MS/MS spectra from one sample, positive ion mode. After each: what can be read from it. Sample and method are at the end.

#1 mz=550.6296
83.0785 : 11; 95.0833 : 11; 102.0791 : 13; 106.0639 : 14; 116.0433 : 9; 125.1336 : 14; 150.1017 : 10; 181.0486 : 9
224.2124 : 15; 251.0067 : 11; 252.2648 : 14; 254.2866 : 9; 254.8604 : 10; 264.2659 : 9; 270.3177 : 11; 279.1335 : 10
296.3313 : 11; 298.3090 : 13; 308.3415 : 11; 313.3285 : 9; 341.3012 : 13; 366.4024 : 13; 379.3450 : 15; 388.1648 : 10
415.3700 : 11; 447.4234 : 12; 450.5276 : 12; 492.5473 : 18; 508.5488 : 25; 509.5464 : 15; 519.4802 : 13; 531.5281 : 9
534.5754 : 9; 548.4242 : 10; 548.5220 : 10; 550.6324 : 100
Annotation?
Best ion formula, uncertain: C38H80N+. Some main peaks are unassigned, so the spectrum may be mixed. RT 12.9 min.

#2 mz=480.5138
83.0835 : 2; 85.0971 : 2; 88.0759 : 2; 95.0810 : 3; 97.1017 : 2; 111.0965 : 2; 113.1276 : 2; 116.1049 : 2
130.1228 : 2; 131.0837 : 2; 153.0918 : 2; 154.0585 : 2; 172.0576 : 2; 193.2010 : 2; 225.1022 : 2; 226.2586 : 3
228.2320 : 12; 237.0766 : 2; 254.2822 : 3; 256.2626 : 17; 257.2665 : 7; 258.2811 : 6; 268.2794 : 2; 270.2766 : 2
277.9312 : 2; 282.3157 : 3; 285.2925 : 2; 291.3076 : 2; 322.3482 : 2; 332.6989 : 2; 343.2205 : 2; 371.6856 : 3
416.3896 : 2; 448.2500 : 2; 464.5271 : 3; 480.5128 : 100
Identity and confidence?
Best ion formula, uncertain: C32H66NO+. RT 11.1 min.

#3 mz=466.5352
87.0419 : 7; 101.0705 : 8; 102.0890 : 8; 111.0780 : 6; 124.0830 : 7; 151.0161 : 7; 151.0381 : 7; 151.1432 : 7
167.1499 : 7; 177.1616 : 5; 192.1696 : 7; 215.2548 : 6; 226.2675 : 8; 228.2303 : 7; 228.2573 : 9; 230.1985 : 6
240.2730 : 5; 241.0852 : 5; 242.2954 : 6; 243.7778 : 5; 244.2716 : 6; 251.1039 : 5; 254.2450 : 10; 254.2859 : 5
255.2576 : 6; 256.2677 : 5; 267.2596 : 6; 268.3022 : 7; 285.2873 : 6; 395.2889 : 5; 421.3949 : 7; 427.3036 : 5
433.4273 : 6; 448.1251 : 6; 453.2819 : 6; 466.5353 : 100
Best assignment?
Best ion formula, uncertain: C32H68N+. RT 10.5 min.

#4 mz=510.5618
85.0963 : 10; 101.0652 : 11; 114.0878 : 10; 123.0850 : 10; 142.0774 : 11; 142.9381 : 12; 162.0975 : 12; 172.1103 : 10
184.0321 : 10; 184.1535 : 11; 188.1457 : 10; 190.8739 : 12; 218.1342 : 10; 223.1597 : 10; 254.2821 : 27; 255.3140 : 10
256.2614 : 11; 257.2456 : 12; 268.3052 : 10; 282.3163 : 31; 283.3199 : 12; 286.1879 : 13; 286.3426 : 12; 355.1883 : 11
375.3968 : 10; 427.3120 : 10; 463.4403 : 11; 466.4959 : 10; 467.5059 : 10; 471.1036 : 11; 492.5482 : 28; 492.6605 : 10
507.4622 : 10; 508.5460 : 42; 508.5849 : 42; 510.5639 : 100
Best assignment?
Precursor loses H2O to 492.5482. Best ion formula, uncertain: C34H72NO+. This scan alone may not settle the call. RT 11.4 min.

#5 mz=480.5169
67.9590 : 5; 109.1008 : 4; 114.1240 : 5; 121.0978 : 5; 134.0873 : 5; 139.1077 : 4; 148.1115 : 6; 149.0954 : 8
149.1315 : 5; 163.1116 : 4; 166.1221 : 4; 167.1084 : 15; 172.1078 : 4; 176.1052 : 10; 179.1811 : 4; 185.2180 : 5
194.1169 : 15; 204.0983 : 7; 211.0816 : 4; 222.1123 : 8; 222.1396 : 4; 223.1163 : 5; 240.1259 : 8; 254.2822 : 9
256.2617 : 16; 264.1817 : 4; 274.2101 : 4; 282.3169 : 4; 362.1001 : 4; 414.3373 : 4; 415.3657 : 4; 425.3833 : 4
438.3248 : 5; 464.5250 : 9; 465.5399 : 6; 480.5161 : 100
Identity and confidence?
Best ion formula, uncertain: C32H66NO+. This scan alone may not settle the call. RT 10.2 min.

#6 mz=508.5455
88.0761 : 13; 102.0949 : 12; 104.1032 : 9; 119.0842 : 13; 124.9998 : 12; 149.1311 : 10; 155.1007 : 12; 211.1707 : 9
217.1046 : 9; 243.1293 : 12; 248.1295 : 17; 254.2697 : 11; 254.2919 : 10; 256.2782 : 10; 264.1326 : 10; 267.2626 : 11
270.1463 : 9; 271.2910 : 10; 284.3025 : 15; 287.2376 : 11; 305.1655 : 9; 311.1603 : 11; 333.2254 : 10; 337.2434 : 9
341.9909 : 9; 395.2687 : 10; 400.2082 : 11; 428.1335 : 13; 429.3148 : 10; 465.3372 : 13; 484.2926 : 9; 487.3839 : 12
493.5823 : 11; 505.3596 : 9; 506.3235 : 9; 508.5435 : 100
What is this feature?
Best ion formula, uncertain: C34H70NO+. This scan alone may not settle the call. Some main peaks are unassigned, so the spectrum may be mixed. RT 9.2 min.

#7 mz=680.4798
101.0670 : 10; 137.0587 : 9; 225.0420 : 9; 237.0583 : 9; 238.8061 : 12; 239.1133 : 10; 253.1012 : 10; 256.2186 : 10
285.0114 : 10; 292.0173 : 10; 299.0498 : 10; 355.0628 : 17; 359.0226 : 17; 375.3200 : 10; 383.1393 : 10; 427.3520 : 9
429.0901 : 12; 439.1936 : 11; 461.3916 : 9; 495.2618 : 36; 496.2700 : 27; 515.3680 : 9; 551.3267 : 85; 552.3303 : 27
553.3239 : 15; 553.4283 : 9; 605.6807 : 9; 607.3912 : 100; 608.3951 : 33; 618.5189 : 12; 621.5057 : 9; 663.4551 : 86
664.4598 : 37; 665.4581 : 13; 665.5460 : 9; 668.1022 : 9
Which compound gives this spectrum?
Precursor loses NH3 to 663.4551. Fragments: 663.4551 C42H64O4P+, 607.3912 C38H56O4P+. Tentatively Tris(2,4-di-tert-butylphenyl)phosphate, CC(C)(C)c1ccc(OP(=O)(Oc2ccc(C(C)(C)C)cc2C(C)(C)C)Oc2ccc(C(C)(C)C)cc2C(C)(C)C)c(C(C)(C)C)c1 or a related isomer (C42H63O4P, [M+NH4]+). RT 11.8 min.
Ranked candidates for C42H63O4P [M+NH4]+: Tris(2,4-di-tert-butylphenyl)phosphate, CC(C)(C)c1ccc(OP(=O)(Oc2ccc(C(C)(C)C)cc2C(C)(C)C)Oc2ccc(C(C)(C)C)cc2C(C)(C)C)c(C(C)(C)C)c1: 43%; none of these: 57%

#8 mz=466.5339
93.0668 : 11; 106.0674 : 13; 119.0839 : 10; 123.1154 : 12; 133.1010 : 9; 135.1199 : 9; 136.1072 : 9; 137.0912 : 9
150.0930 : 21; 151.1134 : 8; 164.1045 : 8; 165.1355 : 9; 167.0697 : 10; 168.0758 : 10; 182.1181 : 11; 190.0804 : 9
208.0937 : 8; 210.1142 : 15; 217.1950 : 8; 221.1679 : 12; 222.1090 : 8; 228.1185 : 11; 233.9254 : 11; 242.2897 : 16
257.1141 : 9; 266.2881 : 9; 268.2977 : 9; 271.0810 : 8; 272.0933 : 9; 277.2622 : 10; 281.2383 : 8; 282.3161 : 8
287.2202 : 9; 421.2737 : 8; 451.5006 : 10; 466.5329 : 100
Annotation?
Best ion formula, uncertain: C32H68N+. This scan alone may not settle the call. RT 10.0 min.

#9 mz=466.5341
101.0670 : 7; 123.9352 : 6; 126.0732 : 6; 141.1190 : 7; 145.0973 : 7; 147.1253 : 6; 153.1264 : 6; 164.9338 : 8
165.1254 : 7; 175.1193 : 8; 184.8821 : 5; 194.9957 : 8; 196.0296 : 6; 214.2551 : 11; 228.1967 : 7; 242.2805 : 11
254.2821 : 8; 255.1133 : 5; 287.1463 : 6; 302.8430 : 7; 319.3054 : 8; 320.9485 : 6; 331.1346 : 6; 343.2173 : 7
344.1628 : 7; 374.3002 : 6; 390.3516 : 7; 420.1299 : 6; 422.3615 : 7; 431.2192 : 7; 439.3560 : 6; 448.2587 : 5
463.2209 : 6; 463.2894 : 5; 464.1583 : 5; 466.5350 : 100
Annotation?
Best ion formula, uncertain: C32H68N+. RT 13.1 min.

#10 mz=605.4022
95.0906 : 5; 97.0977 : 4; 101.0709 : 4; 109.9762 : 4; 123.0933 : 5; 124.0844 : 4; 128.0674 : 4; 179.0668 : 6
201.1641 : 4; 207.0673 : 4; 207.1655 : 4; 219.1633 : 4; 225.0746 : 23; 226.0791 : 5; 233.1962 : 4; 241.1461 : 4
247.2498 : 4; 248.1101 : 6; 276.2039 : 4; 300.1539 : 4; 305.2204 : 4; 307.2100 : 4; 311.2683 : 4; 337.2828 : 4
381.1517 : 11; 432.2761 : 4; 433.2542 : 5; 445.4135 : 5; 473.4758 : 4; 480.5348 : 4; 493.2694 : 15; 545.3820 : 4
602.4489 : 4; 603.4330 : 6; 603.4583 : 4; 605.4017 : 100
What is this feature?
Precursor loses C2H4O2 to 545.3820. Best ion formula, uncertain: C33H58NaO8+. Another ion of the same compound would help confirm this. RT 10.6 min.

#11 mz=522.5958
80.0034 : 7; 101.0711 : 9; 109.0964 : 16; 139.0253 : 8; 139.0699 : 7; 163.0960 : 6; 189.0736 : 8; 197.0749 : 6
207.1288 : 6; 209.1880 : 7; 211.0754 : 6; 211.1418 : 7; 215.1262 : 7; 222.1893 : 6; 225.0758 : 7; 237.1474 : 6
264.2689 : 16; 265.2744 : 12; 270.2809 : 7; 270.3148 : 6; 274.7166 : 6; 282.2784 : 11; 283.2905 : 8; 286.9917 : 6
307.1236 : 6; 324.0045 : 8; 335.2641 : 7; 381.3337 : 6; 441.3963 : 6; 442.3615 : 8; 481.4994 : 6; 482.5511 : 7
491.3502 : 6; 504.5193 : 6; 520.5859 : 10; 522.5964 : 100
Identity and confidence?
Best ion formula, uncertain: C36H76N+. RT 9.5 min.

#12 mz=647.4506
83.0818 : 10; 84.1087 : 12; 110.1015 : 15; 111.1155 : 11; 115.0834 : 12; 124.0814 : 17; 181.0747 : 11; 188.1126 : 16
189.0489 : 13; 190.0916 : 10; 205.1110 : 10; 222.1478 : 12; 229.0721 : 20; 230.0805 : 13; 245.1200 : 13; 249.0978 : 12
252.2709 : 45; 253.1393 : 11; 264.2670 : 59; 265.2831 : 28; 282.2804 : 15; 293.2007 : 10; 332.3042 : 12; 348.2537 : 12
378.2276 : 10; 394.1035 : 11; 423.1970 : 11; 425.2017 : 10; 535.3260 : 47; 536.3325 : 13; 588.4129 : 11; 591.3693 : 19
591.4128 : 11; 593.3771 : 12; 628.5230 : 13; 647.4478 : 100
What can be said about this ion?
Fragments with one fitting formula: 111.1155 C8H15+. No formula scored well. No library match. RT 11.6 min.

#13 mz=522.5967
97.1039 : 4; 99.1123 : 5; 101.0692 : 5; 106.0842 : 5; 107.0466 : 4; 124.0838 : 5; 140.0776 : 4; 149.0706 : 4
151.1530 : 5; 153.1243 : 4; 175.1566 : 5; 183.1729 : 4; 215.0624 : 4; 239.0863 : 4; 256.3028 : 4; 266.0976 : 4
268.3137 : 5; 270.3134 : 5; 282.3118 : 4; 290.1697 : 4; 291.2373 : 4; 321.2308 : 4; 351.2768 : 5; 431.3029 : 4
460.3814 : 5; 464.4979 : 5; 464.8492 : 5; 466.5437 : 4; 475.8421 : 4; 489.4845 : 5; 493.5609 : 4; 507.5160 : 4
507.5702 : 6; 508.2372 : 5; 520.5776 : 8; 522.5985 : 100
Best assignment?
Best ion formula, uncertain: C36H76N+. RT 11.4 min.

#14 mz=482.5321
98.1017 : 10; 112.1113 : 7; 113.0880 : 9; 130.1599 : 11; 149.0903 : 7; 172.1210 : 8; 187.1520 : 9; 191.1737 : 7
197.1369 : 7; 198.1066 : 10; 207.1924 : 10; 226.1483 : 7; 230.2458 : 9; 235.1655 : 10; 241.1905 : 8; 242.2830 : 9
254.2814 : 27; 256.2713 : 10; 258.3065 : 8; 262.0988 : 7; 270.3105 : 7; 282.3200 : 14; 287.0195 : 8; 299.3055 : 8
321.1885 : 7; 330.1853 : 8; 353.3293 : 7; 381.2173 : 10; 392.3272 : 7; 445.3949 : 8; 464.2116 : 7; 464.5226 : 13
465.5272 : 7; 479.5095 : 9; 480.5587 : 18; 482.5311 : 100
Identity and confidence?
Precursor loses H2O to 464.5226. The ion is C32H68NO+. This scan alone may not settle the call. RT 12.9 min.

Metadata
Source: Pseudomonas aeruginosa
Mass spectrometer: maXis
Sample metadata: treatment: no bicarbonate (control); strain: PA14
Study: Bicarbonate and Pseudomonas 3D
